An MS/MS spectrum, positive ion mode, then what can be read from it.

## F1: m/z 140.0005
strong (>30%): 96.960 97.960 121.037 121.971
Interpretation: Likely inorganic or metal-containing ion. Observed at 1.4 min.

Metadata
Organism or sample type: Homo sapiens
Instrument: maXis
Clinical group: healthy
Extract: ethanol-water (1:1)
Material: skin swab
Method: electrospray ionization (positive), C18 reverse phase, maXis Impact
Study: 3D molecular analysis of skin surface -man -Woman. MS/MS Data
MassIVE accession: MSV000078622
